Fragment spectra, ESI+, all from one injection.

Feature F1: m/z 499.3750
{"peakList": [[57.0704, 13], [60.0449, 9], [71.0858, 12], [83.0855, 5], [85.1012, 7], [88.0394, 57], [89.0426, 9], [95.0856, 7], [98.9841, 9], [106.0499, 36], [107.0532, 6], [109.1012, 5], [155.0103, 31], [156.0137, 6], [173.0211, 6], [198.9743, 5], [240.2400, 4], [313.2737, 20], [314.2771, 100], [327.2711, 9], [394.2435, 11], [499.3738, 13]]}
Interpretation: Low-mass fragments fit 106.0499 C3H8NO3+, 95.0856 C7H11+, 88.0394 C3H6NO2+, 85.1012 C6H13+, 83.0855 C6H11+, 71.0858 C5H11+, 60.0449 C2H6NO+. Eluted at 6.1 min.

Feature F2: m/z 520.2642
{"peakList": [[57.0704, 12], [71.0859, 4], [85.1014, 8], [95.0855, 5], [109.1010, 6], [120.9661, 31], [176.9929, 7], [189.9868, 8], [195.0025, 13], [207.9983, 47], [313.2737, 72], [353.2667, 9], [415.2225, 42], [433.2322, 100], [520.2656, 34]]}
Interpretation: Tentatively the lipid LPS 16:0 (C22H44NO9P, [M+Na]+). Eluted at 6.1 min.
Annotated peaks: 57.0704: C4H9+; 71.0859: C5H11+; 85.1014: C6H13+; 95.0855: C7H11+; 109.1010: C8H13+; 176.9929: C3H7NaO5P+; 189.9868: C3H6NNaO5P+; 195.0025: C3H9NaO6P+; 207.9983: C3H8NNaO6P+; 313.2737: C19H37O3+; 353.2667: C19H38NaO4+; 415.2225: C19H37NaO6P+; 433.2322: C19H39NaO7P+ loss of C3H5NO2; 520.2656: C22H44NNaO9P+ (precursor)

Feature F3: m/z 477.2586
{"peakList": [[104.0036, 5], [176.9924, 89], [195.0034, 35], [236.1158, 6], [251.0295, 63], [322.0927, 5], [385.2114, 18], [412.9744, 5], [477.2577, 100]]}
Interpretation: Tentatively the lipid LPG O-15:1 (C21H43O8P, [M+Na]+). Eluted at 6.1 min.
Annotated peaks: 176.9924: C3H7NaO5P+; 195.0034: C3H9NaO6P+; 251.0295: C6H13NaO7P+; 385.2114: C18H35NaO5P+ loss of C3H8O3; 477.2577: C21H43NaO8P+ (precursor)

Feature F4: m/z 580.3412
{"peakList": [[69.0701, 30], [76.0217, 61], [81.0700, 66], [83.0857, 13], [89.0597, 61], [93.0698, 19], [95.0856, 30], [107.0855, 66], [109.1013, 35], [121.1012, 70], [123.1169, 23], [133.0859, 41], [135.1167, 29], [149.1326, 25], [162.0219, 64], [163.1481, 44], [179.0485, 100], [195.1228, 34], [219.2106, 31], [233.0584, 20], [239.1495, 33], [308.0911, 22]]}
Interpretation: Ion C30H50N3O6S+, likely [M+H]+ of C30H49N3O6S; structure open. Class: Carboxylic acids and derivatives. Eluted at 6.2 min.
Possible structures for C30H49N3O6S [M+H]+ (probability): CC(C)=CCCC(C)=CCCC(C)=CCCC(C)=CCSCC(NC(=O)CCC(N)C(=O)O)C(=O)NCC(=O)O: 0.47; CC(C)=CCCC(C)=CCCC(C)=CCCC(C)=CCNC(CCC(=O)NC(CS)C(=O)NCC(=O)O)C(=O)O: 0.14; not listed: 0.39
Annotated peaks: 69.0701: C5H9+; 76.0217: C2H6NS+; 81.0700: C6H9+; 83.0857: C6H11+; 93.0698: C7H9+; 95.0856: C7H11+; 107.0855: C8H11+; 109.1013: C8H13+; 121.1012: C9H13+; 123.1169: C9H15+; 135.1167: C10H15+; 149.1326: C11H17+; 162.0219: C5H8NO3S+; 163.1481: C12H19+; 195.1228: C8H19O5+; 219.2106: C16H27+; 233.0584: C8H13N2O4S+; 239.1495: C10H23O6+

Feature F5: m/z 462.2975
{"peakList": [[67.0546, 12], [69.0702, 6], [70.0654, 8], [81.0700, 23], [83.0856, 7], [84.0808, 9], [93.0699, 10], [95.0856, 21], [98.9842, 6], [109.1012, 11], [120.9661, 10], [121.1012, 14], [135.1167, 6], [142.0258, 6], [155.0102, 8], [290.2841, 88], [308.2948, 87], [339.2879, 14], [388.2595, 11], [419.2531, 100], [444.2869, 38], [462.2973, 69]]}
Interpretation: The ion is C23H45NO6P+. Class: Glycerophospholipids. Eluted at 6.2 min.
Annotated peaks: 67.0546: C5H7+; 69.0702: C5H9+; 70.0654: C4H8N+; 81.0700: C6H9+; 83.0856: C6H11+; 84.0808: C5H10N+; 93.0699: C7H9+; 95.0856: C7H11+; 98.9842: H4O4P+; 109.1012: C8H13+; 121.1012: C9H13+; 135.1167: C10H15+; 142.0258: C2H9NO4P+; 155.0102: C3H8O5P+; 290.2841: C20H36N+; 308.2948: C20H38NO+; 444.2869: C23H43NO5P+ loss of H2O; 462.2973: C23H45NO6P+ (precursor)

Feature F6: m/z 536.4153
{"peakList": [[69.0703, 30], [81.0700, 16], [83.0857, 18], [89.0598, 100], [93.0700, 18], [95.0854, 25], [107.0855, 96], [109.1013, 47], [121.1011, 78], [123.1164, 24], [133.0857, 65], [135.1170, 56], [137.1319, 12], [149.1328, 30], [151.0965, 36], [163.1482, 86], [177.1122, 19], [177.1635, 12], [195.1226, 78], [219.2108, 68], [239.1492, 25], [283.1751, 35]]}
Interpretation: Ion C28H58NO8+, likely [M+NH4]+ of C28H54O8; structure open. Eluted at 6.2 min.
Annotated peaks: 69.0703: C5H9+; 81.0700: C6H9+; 83.0857: C6H11+; 93.0700: C7H9+; 95.0854: C7H11+; 107.0855: C8H11+; 109.1013: C8H13+; 121.1011: C9H13+; 123.1164: C9H15+; 135.1170: C10H15+; 137.1319: C10H17+; 149.1328: C11H17+; 151.0965: C6H15O4+; 163.1482: C12H19+; 177.1635: C13H21+; 195.1226: C8H19O5+; 219.2108: C16H27+; 239.1492: C10H23O6+; 283.1751: C12H27O7+

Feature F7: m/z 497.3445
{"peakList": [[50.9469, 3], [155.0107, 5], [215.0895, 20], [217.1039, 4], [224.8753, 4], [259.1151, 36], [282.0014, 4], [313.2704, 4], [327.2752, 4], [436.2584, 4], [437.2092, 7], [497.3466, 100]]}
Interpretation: Ion formula probably C26H50NaO7+. Eluted at 6.2 min.
Annotated peaks: 215.0895: C8H16NaO5+; 217.1039: C8H18NaO5+; 259.1151: C10H20NaO6+; 497.3466: C26H50NaO7+ (precursor)

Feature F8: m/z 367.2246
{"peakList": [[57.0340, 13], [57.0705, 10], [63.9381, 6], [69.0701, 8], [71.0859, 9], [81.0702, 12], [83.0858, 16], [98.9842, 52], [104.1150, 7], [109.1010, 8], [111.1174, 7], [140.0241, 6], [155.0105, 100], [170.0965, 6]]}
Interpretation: Tentatively the lipid LPA O-14:1 (C17H35O6P, [M+H]+). Eluted at 6.2 min.
Annotated peaks: 57.0340: C3H5O+; 57.0705: C4H9+; 69.0701: C5H9+; 71.0859: C5H11+; 81.0702: C6H9+; 83.0858: C6H11+; 98.9842: H4O4P+; 109.1010: C8H13+; 111.1174: C8H15+; 155.0105: C3H8O5P+

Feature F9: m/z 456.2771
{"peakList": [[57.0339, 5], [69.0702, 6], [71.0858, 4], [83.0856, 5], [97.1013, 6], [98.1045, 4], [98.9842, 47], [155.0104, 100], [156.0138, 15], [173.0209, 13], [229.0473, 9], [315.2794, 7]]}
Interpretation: Low-mass fragments fit 97.1013 C7H13+, 69.0702 C5H9+, 57.0339 C3H5O+. Eluted at 6.2 min.

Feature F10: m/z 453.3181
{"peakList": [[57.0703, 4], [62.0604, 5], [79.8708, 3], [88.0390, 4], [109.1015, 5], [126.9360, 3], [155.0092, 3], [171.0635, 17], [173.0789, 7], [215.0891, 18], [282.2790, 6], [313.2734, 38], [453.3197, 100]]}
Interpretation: Ion formula probably C24H46NaO6+. This scan alone may not settle the call. Eluted at 6.2 min.
Possible structures for C24H46O6 [M+Na]+ (probability): Diglyceryl monooleate, CCCCCCCCC=CCCCCCCCC(=O)OCC(O)COCC(O)CO: 0.07; CCCCCCCCC=CCCCCCCCC(=O)OC(O)CCOCCC(O)O: 0.03; Sorbitan stearate, CCCCCCCCCCCCCCCCCC(=O)OCC(O)C1OCC(O)C1O: 0.03; not listed: 0.87
Annotated peaks: 57.0703: C4H9+; 109.1015: C8H13+; 171.0635: C6H12NaO4+; 173.0789: C6H14NaO4+; 215.0891: C8H16NaO5+; 313.2734: C19H37O3+; 453.3197: C24H46NaO6+ (precursor)

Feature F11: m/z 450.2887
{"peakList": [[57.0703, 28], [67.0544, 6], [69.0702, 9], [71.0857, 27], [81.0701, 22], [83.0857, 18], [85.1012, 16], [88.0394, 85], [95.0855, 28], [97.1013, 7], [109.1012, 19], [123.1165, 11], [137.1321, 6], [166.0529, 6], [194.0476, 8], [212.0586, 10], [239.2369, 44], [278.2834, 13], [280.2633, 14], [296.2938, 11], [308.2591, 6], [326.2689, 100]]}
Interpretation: Ion C22H44NO6S+, likely [M+H]+ of C22H43NO6S; structure open. Class: Carboxylic acids and derivatives. Eluted at 6.3 min.
Annotated peaks: 57.0703: C4H9+; 67.0544: C5H7+; 69.0702: C5H9+; 71.0857: C5H11+; 81.0701: C6H9+; 83.0857: C6H11+; 85.1012: C6H13+; 88.0394: C3H6NO2+; 95.0855: C7H11+; 97.1013: C7H13+; 109.1012: C8H13+; 123.1165: C9H15+; 137.1321: C10H17+; 166.0529: C5H12NO3S+; 194.0476: C6H12NO4S+; 212.0586: C6H14NO5S+; 239.2369: C16H31O+; 278.2834: C19H36N+; 280.2633: C18H34NO+; 296.2938: C19H38NO+; 308.2591: C19H34NO2+; 326.2689: C19H36NO3+

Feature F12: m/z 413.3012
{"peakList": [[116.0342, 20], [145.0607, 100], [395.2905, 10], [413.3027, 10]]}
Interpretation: Ion C22H41N2O5+, likely [M+H]+ of C22H40N2O5; structure open. Class: Carboxylic acids and derivatives. This scan alone may not settle the call. Eluted at 6.3 min.
Annotated peaks: 116.0342: C4H6NO3+; 145.0607: C5H9N2O3+; 395.2905: C22H39N2O4+ loss of H2O; 413.3027: C22H41N2O5+ (precursor)

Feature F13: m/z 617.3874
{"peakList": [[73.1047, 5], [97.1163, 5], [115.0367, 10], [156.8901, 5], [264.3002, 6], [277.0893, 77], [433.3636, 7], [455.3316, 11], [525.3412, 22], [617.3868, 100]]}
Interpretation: Ion formula probably C30H58NaO11+. Eluted at 6.3 min.
Annotated peaks: 115.0367: C3H8NaO3+; 277.0893: C9H18NaO8+; 617.3868: C30H58NaO11+ (precursor)

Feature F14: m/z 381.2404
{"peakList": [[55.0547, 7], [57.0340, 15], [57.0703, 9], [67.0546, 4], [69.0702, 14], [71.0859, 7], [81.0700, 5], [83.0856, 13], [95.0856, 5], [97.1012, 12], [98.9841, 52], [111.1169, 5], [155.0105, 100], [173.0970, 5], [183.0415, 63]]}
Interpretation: Ion formula probably C18H38O6P+. Eluted at 6.3 min.
Annotated peaks: 55.0547: C4H7+; 57.0340: C3H5O+; 57.0703: C4H9+; 67.0546: C5H7+; 69.0702: C5H9+; 71.0859: C5H11+; 81.0700: C6H9+; 83.0856: C6H11+; 95.0856: C7H11+; 97.1012: C7H13+; 98.9841: H4O4P+; 111.1169: C8H15+; 155.0105: C3H8O5P+; 173.0970: C12H13O+; 183.0415: C5H12O5P+

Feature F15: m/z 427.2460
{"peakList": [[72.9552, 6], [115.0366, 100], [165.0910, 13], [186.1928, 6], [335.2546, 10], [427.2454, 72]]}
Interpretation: Candidate ion formulas, none certain: C24H36NaO5+ (77% of fragment height). Low-mass fragments fit 165.0910 C10H13O2+. Eluted at 6.3 min.

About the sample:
Source given for the study: environmental samples
Mass spectrometer: Q Exactive
Preparation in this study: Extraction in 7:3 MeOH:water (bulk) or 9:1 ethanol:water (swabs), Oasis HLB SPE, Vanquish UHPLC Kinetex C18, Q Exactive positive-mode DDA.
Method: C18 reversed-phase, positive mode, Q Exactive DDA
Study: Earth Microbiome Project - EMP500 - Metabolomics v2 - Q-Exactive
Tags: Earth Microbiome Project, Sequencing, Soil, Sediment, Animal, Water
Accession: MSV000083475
